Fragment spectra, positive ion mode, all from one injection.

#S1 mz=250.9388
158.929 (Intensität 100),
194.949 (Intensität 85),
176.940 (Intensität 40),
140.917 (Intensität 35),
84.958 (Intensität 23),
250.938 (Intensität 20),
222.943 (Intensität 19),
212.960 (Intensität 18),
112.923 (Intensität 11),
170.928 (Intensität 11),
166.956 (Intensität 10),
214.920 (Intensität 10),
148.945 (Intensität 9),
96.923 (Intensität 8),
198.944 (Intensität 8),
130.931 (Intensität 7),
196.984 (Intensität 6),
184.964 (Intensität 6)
Likely inorganic or metal-containing ion. Estimated probability 0.80. Retention time: 0.3 min.

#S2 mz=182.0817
91.054 (Intensität 100) <C7H7+ benzyl/tropylium>,
119.050 (Intensität 46) <C8H7O+>,
123.045 (Intensität 40) <C7H7O2+>,
95.048 (Intensität 39) <C6H7O+ (*c1ccc(O)cc1)>,
136.077 (Intensität 36) <C8H10NO+ tyrosine immonium>,
107.049 (Intensität 24) <C7H7O+ hydroxybenzyl>,
118.065 (Intensität 16) <C8H8N+>,
121.089 (Intensität 12),
92.058 (Intensität 11),
84.081 (Intensität 11) <C5H10N+>,
143.077 (Intensität 10),
102.968 (Intensität 10),
106.067 (Intensität 10),
84.962 (Intensität 9),
114.918 (Intensität 9),
124.052 (Intensität 9),
156.979 (Intensität 9),
132.924 (Intensität 9)
[M+H]+ of C9H11NO3, probably Tyrosine, NC(Cc1ccc(O)cc1)C(=O)O. Estimated probability 0.84. Retention time: 0.4 min.
Ranked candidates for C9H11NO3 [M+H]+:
Tyrosine, NC(Cc1ccc(O)cc1)C(=O)O (0.84)
other (0.16)

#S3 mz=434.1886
434.189 (Intensität 100) <C17H32N5O4S2+ precursor>,
169.099 (Intensität 51) <C8H13N2O2+>,
201.070 (Intensität 40),
392.179 (Intensität 26) <C15H30N5O3S2+>,
127.086 (Intensität 20) <C6H11N2O+>,
306.128 (Intensität 20) <C15H20N3O2S+>,
323.154 (Intensität 20) <C15H23N4O2S+>,
289.167 (Intensität 15),
185.117 (Intensität 14) <C10H17O3+>,
374.162 (Intensität 14),
257.195 (Intensität 13),
272.138 (Intensität 13),
235.055 (Intensität 12) <C11H11N2O2S+>,
330.952 (Intensität 12),
169.077 (Intensität 12),
183.111 (Intensität 12) <C4H15N4O4+>,
389.150 (Intensität 11),
155.111 (Intensität 11)
Likely formula C17H31N5O4S2 ([M+H]+, ion C17H32N5O4S2+). A better scan would help confirm this. Estimated probability 0.79. Retention time: 0.5 min.

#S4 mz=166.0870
120.081 (Intensität 100) <C8H10N+>,
103.054 (Intensität 94) <C8H7+>,
104.058 (Intensität 21),
91.056 (Intensität 15) <C7H7+>,
121.083 (Intensität 12),
119.075 (Intensität 7),
93.067 (Intensität 6),
118.066 (Intensität 5) <C8H8N+>,
103.027 (Intensität 5),
84.960 (Intensität 5),
79.053 (Intensität 4),
110.062 (Intensität 4),
102.046 (Intensität 4)
Tentatively Phenylalanine, NC(Cc1ccccc1)C(=O)O (C9H11NO2, [M+H]+). Estimated probability 0.67. Retention time: 0.6 min.
Ranked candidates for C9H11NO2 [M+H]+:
Phenylalanine, NC(Cc1ccccc1)C(=O)O (0.67)
other (0.33)

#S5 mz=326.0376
233.038 (Intensität 100),
246.045 (Intensität 93) <C10H8N5OS+>,
279.996 (Intensität 86) <C9H6N5O2S2+>,
261.032 (Intensität 76),
260.024 (Intensität 48) <C10H6N5O2S+>,
308.026 (Intensität 47) <C11H10N5O2S2+>,
295.018 (Intensität 43),
264.000 (Intensität 42) <C9H6N5OS2+ (*c1sc2nc3nc(N)[nH]c(=O)c3nc2c1SC)>,
232.028 (Intensität 40) <C9H6N5OS+>,
262.039 (Intensität 26) <C10H8N5O2S+>,
234.039 (Intensität 24),
279.022 (Intensität 23),
252.001 (Intensität 22) <C8H6N5OS2+>,
276.003 (Intensität 20) <C10H6N5OS2+>,
280.993 (Intensität 19),
130.089 (Intensität 16),
281.989 (Intensität 16),
265.011 (Intensität 15)
[M+H]+ of C11H11N5O3S2, probably Urothion, CSc1c(C(O)CO)sc2nc3nc(N)[nH]c(=O)c3nc12. Estimated probability 0.76. Retention time: 1.6 min.
Ranked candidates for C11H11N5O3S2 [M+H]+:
Urothion, CSc1c(C(O)CO)sc2nc3nc(N)[nH]c(=O)c3nc12 (0.76)
other (0.24)

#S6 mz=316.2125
216.124 (Intensität 100) <C10H18NO4+>,
159.065 (Intensität 47) <C7H11O4+>,
115.039 (Intensität 24) <C5H7O3+>,
102.090 (Intensität 23),
99.045 (Intensität 21) <C5H7O2+>,
84.082 (Intensität 18) <C5H10N+>,
316.210 (Intensität 16) <C16H30NO5+ precursor>,
130.087 (Intensität 13) <C6H12NO2+>,
86.097 (Intensität 12) <C5H12N+>,
123.113 (Intensität 10),
124.041 (Intensität 10) <C6H6NO2+>,
176.090 (Intensität 10),
147.113 (Intensität 10),
217.127 (Intensität 9),
218.129 (Intensität 9),
128.105 (Intensität 9),
120.082 (Intensität 9) <C8H10N+>,
128.074 (Intensität 8)
Likely formula C16H29NO5 ([M+H]+, ion C16H30NO5+). Estimated probability 0.76. Retention time: 1.7 min.
Ranked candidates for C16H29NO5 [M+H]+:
COC(=O)CCC(=O)OCCN1C(C)(C)CC(O)CC1(C)C (0.44)
C=C(CC(=O)OC)OOCCN1C(C)(C)CC(O)CC1(C)C (0.12)
other (0.44)

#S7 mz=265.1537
120.080 (Intensität 100) <C8H10N+>,
103.055 (Intensität 26) <C8H7+>,
91.055 (Intensität 18) <C7H7+>,
93.073 (Intensität 16),
110.071 (Intensität 15),
129.105 (Intensität 14),
136.082 (Intensität 13),
133.078 (Intensität 13) <C8H9N2+>,
124.114 (Intensität 12),
121.088 (Intensität 12),
177.105 (Intensität 10),
102.053 (Intensität 9),
166.015 (Intensität 9),
253.102 (Intensität 9),
81.038 (Intensität 9),
128.063 (Intensität 9),
150.958 (Intensität 9),
106.068 (Intensität 8)
Tentatively Phenylalanylvaline, CC(C)C(NC(=O)C(N)Cc1ccccc1)C(=O)O or a related isomer (C14H20N2O3, [M+H]+). Estimated probability 0.56. Retention time: 1.7 min.

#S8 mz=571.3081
230.113 (Intensität 100) <C9H16N3O4+>,
215.139 (Intensität 59) <C10H19N2O3+>,
243.135 (Intensität 41),
197.129 (Intensität 35) <C10H17N2O2+>,
183.115 (Intensität 23),
187.109 (Intensität 20) <C8H15N2O3+>,
233.098 (Intensität 18) <C17H13O+>,
231.119 (Intensität 17),
385.220 (Intensität 17),
185.129 (Intensität 16) <C9H17N2O2+>,
136.077 (Intensität 14) <C8H10NO+>,
214.158 (Intensität 14) <C15H20N+>,
169.131 (Intensität 14),
187.154 (Intensität 14),
228.130 (Intensität 13) <C5H18N5O5+>,
201.123 (Intensität 12) <C9H17N2O3+>,
504.230 (Intensität 12),
198.087 (Intensität 12) <C8H12N3O3+>
Likely formula C25H42N6O9 ([M+H]+, ion C25H43N6O9+). A better scan would help confirm this. Estimated probability 0.92. Retention time: 1.8 min.
Ranked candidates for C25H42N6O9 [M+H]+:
CCC(C)C(NC(=O)C(N)CCC(=O)O)C(=O)NC(C(=O)N1CCCC1C(=O)NC(CC(N)=O)C(=O)O)C(C)C (0.44)
other (0.56)

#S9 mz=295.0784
126.022 (Intensität 100) <C2H8NO3S+>,
212.006 (Intensität 73) <C5H10NO4S2+>,
120.081 (Intensität 61) <C8H10N+>,
142.069 (Intensität 42) <C7H12NS+>,
84.077 (Intensität 35),
108.012 (Intensität 28) <C2H6NO2S+>,
130.085 (Intensität 21) <C6H12NO2+>,
86.093 (Intensität 20),
129.103 (Intensität 19) <C6H13N2O+>,
175.119 (Intensität 17),
100.021 (Intensität 17) <C4H6NS+>,
136.077 (Intensität 17) <C8H10NO+>,
128.015 (Intensität 16),
187.104 (Intensität 16),
186.132 (Intensität 16),
104.063 (Intensität 15),
134.084 (Intensität 15),
143.081 (Intensität 14) <C6H11N2O2+>
Likely formula C10H18N2O4S2 ([M+H]+, ion C10H19N2O4S2+). A better scan would help confirm this. Estimated probability 0.75. Retention time: 1.9 min.
Ranked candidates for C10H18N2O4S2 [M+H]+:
CCC(C)C1=NC(C(=O)NCCS(=O)(=O)O)CS1 (0.34)
other (0.66)

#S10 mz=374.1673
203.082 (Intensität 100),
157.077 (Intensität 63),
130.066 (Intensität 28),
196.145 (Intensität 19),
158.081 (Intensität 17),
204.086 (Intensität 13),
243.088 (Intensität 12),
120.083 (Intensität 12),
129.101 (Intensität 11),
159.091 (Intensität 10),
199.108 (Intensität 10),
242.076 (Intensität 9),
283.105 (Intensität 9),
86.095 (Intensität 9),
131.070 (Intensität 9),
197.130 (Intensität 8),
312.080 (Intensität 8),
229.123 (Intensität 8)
By mass alone: 130.066 C9H8N+. Often a marker: 130.066 (indole methylene); isomers are possible. Retention time: 1.9 min.

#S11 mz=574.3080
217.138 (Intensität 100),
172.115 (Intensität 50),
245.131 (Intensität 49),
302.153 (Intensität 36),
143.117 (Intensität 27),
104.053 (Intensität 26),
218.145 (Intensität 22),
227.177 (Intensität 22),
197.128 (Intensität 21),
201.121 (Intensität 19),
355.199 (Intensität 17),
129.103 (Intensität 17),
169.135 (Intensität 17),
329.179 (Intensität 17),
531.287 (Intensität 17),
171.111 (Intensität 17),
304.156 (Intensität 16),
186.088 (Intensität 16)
No confident match or formula. Retention time: 1.9 min.

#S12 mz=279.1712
120.081 (Intensität 100) <C8H10N+>,
103.053 (Intensität 35),
130.087 (Intensität 14) <C6H12NO2+>,
121.087 (Intensität 11),
86.095 (Intensität 10),
119.092 (Intensität 10),
147.116 (Intensität 7) <C11H15+>,
137.084 (Intensität 7),
260.165 (Intensität 7),
95.052 (Intensität 7),
105.062 (Intensität 6),
91.044 (Intensität 6),
121.036 (Intensität 6),
191.086 (Intensität 6),
129.073 (Intensität 6),
136.007 (Intensität 6),
145.049 (Intensität 6),
218.042 (Intensität 6)
Tentatively Phenylalanylisoleucine, CCC(C)C(NC(=O)C(N)Cc1ccccc1)C(=O)O or a related isomer (C15H22N2O3, [M+H]+). Estimated probability 0.56. Retention time: 2.0 min.

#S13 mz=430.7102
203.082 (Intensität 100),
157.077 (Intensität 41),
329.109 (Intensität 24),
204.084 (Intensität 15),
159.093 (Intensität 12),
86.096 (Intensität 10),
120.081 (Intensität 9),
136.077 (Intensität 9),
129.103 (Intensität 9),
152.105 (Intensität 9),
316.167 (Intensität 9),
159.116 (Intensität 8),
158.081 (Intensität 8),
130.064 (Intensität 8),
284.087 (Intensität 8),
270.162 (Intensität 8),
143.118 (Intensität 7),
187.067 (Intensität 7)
By mass alone: 120.081 C8H10N+, 86.096 C5H12N+. Retention time: 2.0 min.

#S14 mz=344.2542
86.096 (Intensität 100) <C5H12N+>,
185.165 (Intensität 41) <C10H21N2O+>,
132.104 (Intensität 28),
145.099 (Intensität 22),
129.101 (Intensität 22) <C6H13N2O+>,
149.061 (Intensität 22) <C9H9O2+>,
245.185 (Intensität 19) <C12H25N2O3+>,
79.055 (Intensität 18) <C6H7+>,
155.083 (Intensität 16) <C7H11N2O2+>,
161.098 (Intensität 15) <C11H13O+>,
147.115 (Intensität 14),
129.071 (Intensität 14) <C10H9+>,
173.127 (Intensität 13),
209.139 (Intensität 13),
227.102 (Intensität 13),
245.093 (Intensität 13),
169.136 (Intensität 13),
183.148 (Intensität 13) <C10H19N2O+>
Tentative composition C17H34N3O4+. A better scan would help confirm this. Estimated probability 0.79. Retention time: 2.0 min.

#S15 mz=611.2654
462.266 (Intensität 100),
337.252 (Intensität 31),
478.261 (Intensität 23),
463.268 (Intensität 18),
480.275 (Intensität 17),
335.237 (Intensität 14),
460.249 (Intensität 14),
126.022 (Intensität 12) <C2H8NO3S+>,
319.241 (Intensität 10),
208.064 (Intensität 9) <C7H14NO4S+>,
227.143 (Intensität 8) <C16H19O+>,
338.255 (Intensität 7),
479.263 (Intensität 7),
209.132 (Intensität 6),
498.285 (Intensität 5),
229.160 (Intensität 5) <C16H21O+>,
353.247 (Intensität 4),
317.227 (Intensität 4)
Likely formula C26H43NO10S2 ([M+NH4]+, ion C26H47N2O10S2+). A better scan would help confirm this. Estimated probability 0.78. Retention time: 2.0 min.

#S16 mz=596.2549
462.267 (Intensität 100),
337.253 (Intensität 51) <C24H33O+>,
463.269 (Intensität 26),
126.022 (Intensität 20) <C2H8NO3S+>,
319.242 (Intensität 17) <C24H31+>,
208.064 (Intensität 17) <C7H14NO4S+>,
227.144 (Intensität 17) <C16H19O+>,
338.256 (Intensität 12),
209.133 (Intensität 9) <C16H17+>,
199.148 (Intensität 8) <C15H19+>,
480.275 (Intensität 8),
213.164 (Intensität 7) <C16H21+>,
227.180 (Intensität 7) <C17H23+>,
464.267 (Intensität 6),
478.260 (Intensität 6),
335.237 (Intensität 6) <C24H31O+>,
159.117 (Intensität 5) <C12H15+>,
241.195 (Intensität 4) <C18H25+>
Tentatively 3-Sulfocholyltaurine, CC(CCC(=O)NCCS(=O)(=O)O)C1CCC2C3C(O)CC4CC(OS(=O)(=O)O)CCC4(C)C3CC(O)C12C or a related isomer (C26H45NO10S2, [M+H]+). Likely class: Steroids and steroid derivatives. Estimated probability 0.53. Retention time: 2.1 min.
Ranked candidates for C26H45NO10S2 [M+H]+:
3-Sulfocholyltaurine, CC(CCC(=O)NCCS(=O)(=O)O)C1CCC2C3C(O)CC4CC(OS(=O)(=O)O)CCC4(C)C3CC(O)C12C (0.40)
CC(CCC(=O)NCCS(=O)(=O)O)C1CCC2C3C(OS(=O)(=O)O)CC4CC(O)CCC4(C)C3CC(O)C12C (0.13)
CC(CCC(=O)NCCS(=O)(=O)O)C1CCC2C3C(OS(=O)(=O)O)C(O)C4CC(O)CCC4(C)C3CCC12C (0.06)
other (0.41)

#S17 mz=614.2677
462.266 (Intensität 100),
337.252 (Intensität 38) <C24H33O+>,
463.268 (Intensität 33),
480.275 (Intensität 15),
319.242 (Intensität 13) <C24H31+>,
126.022 (Intensität 11) <C2H8NO3S+>,
227.143 (Intensität 10) <C16H19O+>,
208.063 (Intensität 9) <C7H14NO4S+>,
338.255 (Intensität 9),
464.267 (Intensität 8),
498.285 (Intensität 7),
481.277 (Intensität 6),
213.165 (Intensität 6) <C16H21+>,
199.149 (Intensität 5) <C15H19+>,
320.244 (Intensität 4),
159.116 (Intensität 4) <C12H15+>,
241.196 (Intensität 4),
209.132 (Intensität 4)
Tentative composition C26H48NO11S2+. Another ion of the same compound would help confirm this. Estimated probability 0.68. Retention time: 2.1 min.

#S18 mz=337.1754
164.072 (Intensität 100) <C9H10NO2+>,
136.076 (Intensität 30) <C8H10NO+>,
124.076 (Intensität 18) <C7H10NO+>,
182.079 (Intensität 17),
228.232 (Intensität 15),
91.052 (Intensität 13),
173.134 (Intensität 13) <C13H17+>,
210.115 (Intensität 12),
165.070 (Intensität 11) <C13H9+>,
169.106 (Intensität 11),
244.229 (Intensität 10),
137.095 (Intensität 9) <C9H13O+>,
146.070 (Intensität 9),
171.116 (Intensität 9) <C13H15+>,
253.124 (Intensität 9),
120.081 (Intensität 8) <C8H10N+>,
263.125 (Intensität 8),
82.041 (Intensität 8)
Tentative composition C17H25N2O5+. A better scan would help confirm this. Estimated probability 0.70. Retention time: 2.1 min.

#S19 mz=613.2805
462.266 (Intensität 100),
337.252 (Intensität 40),
463.269 (Intensität 37),
480.276 (Intensität 21),
319.243 (Intensität 13),
126.022 (Intensität 12) <C2H8NO3S+>,
338.255 (Intensität 10),
208.065 (Intensität 10) <C7H14NO4S+>,
227.143 (Intensität 9) <C16H19O+>,
464.267 (Intensität 8),
498.285 (Intensität 7),
209.134 (Intensität 7),
481.277 (Intensität 5),
213.163 (Intensität 4) <C16H21+>,
320.244 (Intensität 4),
199.148 (Intensität 4) <C15H19+>,
295.204 (Intensität 3),
147.117 (Intensität 3)
Tentatively 3-Sulfocholyltaurine, CC(CCC(=O)NCCS(=O)(=O)O)C1CCC2C3C(O)CC4CC(OS(=O)(=O)O)CCC4(C)C3CC(O)C12C or a related isomer (C26H45NO10S2, [M+NH4]+). Estimated probability 0.52. Retention time: 2.1 min.
Ranked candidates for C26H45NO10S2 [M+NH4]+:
3-Sulfocholyltaurine, CC(CCC(=O)NCCS(=O)(=O)O)C1CCC2C3C(O)CC4CC(OS(=O)(=O)O)CCC4(C)C3CC(O)C12C (0.28)
CC(CCC(=O)NCCS(=O)(=O)O)C1CCC2C3C(OS(=O)(=O)O)CC4CC(O)CCC4(C)C3CC(O)C12C (0.14)
CC(CCC(=O)NCCS(=O)(=O)O)C1CCC2C3C(O)CC4CC(O)CCC4(C)C3CC(OS(=O)(=O)O)C12C (in silico) (0.03)
other (0.55)

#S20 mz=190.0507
116.049 (Intensität 100) <C8H6N+>,
144.045 (Intensität 97) <C9H6NO+>,
162.055 (Intensität 72) <C9H8NO2+>,
117.052 (Intensität 12),
89.038 (Intensität 11) <C7H5+>,
145.049 (Intensität 9),
163.058 (Intensität 9),
145.089 (Intensität 5),
161.983 (Intensität 5),
107.054 (Intensität 4),
190.050 (Intensität 4) <C10H8NO3+ precursor>,
99.012 (Intensität 4),
77.073 (Intensität 4),
87.948 (Intensität 4),
126.035 (Intensität 4),
92.936 (Intensität 3),
116.101 (Intensität 3),
142.062 (Intensität 3)
[M+H]+ of C10H7NO3, probably Kynurenic acid, O=C(O)c1cc(=O)c2ccccc2[nH]1. Estimated probability 0.75. Retention time: 2.2 min.
Ranked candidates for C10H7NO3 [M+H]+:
Kynurenic acid, O=C(O)c1cc(=O)c2ccccc2[nH]1 (0.75)
8-hydroxy-2-quinolinecarboxylic acid, O=C(O)c1ccc2cccc(O)c2n1 (0.05)
other (0.20)

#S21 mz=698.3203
450.169 (Intensität 100),
698.319 (Intensität 51) <C35H48N5O8S+ precursor>,
451.173 (Intensität 28),
573.236 (Intensität 22),
574.242 (Intensität 19),
575.248 (Intensität 10),
452.171 (Intensität 9) <C25H26NO7+>,
301.155 (Intensität 8),
408.158 (Intensität 6),
576.256 (Intensität 6),
303.171 (Intensität 4) <C17H23N2O3+>,
410.173 (Intensität 3),
283.145 (Intensität 3)
Likely formula C35H47N5O8S ([M+H]+, ion C35H48N5O8S+). Estimated probability 0.74. Retention time: 2.2 min.
Ranked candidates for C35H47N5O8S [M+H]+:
C=CC1=C(C)C(Cc2[nH]c(Cc3[nH]c(CC4NC(=O)C(CC)=C4C)c(C)c3CCC(=O)O)c(CCC(=O)NCCS(=O)(=O)O)c2C)NC1=O (in silico) (0.15)
other (0.85)

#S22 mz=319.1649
148.076 (Intensität 100) <C9H10NO+>,
194.081 (Intensität 64) <C10H12NO3+>,
166.087 (Intensität 47) <C9H12NO2+>,
134.060 (Intensität 32) <C8H8NO+>,
106.066 (Intensität 16) <C7H8N+>,
149.081 (Intensität 12),
176.070 (Intensität 12) <C10H10NO2+>,
136.075 (Intensität 9) <C8H10NO+>,
108.082 (Intensität 7) <C7H10N+>,
150.090 (Intensität 7),
178.085 (Intensität 7) <C10H12NO2+>,
168.101 (Intensität 6) <C9H14NO2+>,
132.081 (Intensität 5) <C9H10N+>,
124.074 (Intensität 5),
299.241 (Intensität 5),
167.087 (Intensität 5) <C13H11+>,
120.081 (Intensität 5) <C8H10N+>,
195.087 (Intensität 5)
Likely formula C17H22N2O4 ([M+H]+, ion C17H23N2O4+). Estimated probability 0.85. Retention time: 2.2 min.

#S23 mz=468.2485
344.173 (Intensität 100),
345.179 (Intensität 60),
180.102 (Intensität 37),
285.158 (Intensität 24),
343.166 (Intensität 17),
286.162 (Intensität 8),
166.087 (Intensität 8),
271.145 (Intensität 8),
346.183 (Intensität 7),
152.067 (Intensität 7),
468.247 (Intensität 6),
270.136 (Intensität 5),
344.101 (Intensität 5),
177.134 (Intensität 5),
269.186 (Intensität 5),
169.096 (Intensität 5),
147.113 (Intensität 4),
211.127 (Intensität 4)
Formula candidates: C26H34N3O5+, score 0.31. Retention time: 2.2 min.

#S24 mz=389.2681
353.246 (Intensität 100) <C24H33O2+>,
159.117 (Intensität 66) <C12H15+>,
145.100 (Intensität 51),
371.258 (Intensität 46) <C24H35O3+>,
211.148 (Intensität 46) <C16H19+>,
147.117 (Intensität 43) <C11H15+>,
131.086 (Intensität 41) <C10H11+>,
213.164 (Intensität 40) <C16H21+>,
197.132 (Intensität 38) <C15H17+>,
270.197 (Intensität 38),
133.102 (Intensität 35) <C10H13+>,
229.159 (Intensität 35) <C16H21O+>,
335.237 (Intensität 34) <C24H31O+>,
95.086 (Intensität 34) <C7H11+>,
252.188 (Intensität 31),
171.116 (Intensität 31) <C13H15+>,
157.101 (Intensität 29) <C12H13+>,
223.151 (Intensität 29)
Likely CC(CCC(=O)O)C1CCC2C3C(O)C(O)C4CC(O)CCC4(C)C3CC(O)C12C or a close isomer (C24H40O6, [M+H-2H2O]+). Estimated probability 0.80. Retention time: 2.3 min.
Ranked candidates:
3beta,7alpha,12alpha-Trihydroxychol-5-en-24-oic Acid, CC(CCC(=O)O)C1CCC2C3C(O)C=C4CC(O)CCC4(C)C3CC(O)C12C as [M+H-H2O]+ (0.11)
CC(CCC(=O)O)C1CCC2C3C(O)C(O)C4CC(O)CCC4(C)C3CC(O)C12C as [M+H-2H2O]+ (0.05)
CC(CCC(=O)O)C1CCC2C3C(=O)C(O)C4CC(O)CCC4(C)C3CCC12C as [M+H-H2O]+ (0.04)
other (0.80)

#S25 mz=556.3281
377.283 (Intensität 100) <C27H37O+>,
502.297 (Intensität 86),
253.195 (Intensität 81) <C19H25+>,
520.300 (Intensität 81),
395.291 (Intensität 63),
159.117 (Intensität 58) <C12H15+>,
269.189 (Intensität 54) <C19H25O+>,
367.299 (Intensität 52) <C26H39O+>,
199.149 (Intensität 47) <C15H19+>,
504.309 (Intensität 39),
349.287 (Intensität 37) <C26H37+>,
521.314 (Intensität 34),
213.164 (Intensität 34) <C16H21+>,
185.131 (Intensität 33) <C14H17+>,
197.131 (Intensität 32),
126.022 (Intensität 31) <C2H8NO3S+>,
109.102 (Intensität 31) <C8H13+>,
137.061 (Intensität 31) <C8H9O2+>
Ion formula C29H50NO7S+; adduct and structure open. A better scan would help confirm this. Estimated probability 0.97. Retention time: 2.3 min.

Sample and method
Organism: Mus musculus
MS platform: impact
This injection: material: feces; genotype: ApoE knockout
Dataset: ApoE-Knockout Mice Hypoxia Antibiotics
Repository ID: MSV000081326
